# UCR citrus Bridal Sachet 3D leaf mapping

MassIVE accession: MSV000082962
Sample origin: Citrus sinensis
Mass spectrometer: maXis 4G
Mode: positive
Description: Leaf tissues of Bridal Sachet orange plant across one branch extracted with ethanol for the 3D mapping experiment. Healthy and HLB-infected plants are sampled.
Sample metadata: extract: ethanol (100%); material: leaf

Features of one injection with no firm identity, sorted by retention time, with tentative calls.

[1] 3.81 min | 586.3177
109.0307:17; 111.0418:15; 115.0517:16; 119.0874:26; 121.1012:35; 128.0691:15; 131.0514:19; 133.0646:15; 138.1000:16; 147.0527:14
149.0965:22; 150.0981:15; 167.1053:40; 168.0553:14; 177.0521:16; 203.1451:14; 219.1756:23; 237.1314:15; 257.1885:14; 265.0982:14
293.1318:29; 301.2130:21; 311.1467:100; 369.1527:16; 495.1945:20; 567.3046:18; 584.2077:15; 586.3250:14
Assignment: Fragments with one fitting formula: 121.1012 C9H13+.

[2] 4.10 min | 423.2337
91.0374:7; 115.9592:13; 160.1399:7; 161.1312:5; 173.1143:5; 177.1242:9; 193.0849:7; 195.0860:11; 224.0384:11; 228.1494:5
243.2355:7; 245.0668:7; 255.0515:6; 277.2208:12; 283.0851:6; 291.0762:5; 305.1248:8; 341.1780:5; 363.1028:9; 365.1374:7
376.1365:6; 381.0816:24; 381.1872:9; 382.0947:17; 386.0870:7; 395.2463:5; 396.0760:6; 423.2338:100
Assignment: Precursor loses C3H6 to 381.1872. Fragments with one fitting formula: 91.0374 C3H7O3+.

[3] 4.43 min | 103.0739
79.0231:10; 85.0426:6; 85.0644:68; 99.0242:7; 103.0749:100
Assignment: Likely formula C5H10O2 ([M+H]+, ion C5H11O2+). This scan alone may not settle the call.
Possible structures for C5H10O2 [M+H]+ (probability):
2,3-dimethyloxetan-3-ol, CC1OCC1(C)O 15%
(4-methyloxetan-2-yl)methanol, CC1CC(CO)O1 9%
2-ethyloxetan-2-ol, CCC1(O)CCO1 5%
not listed 71%
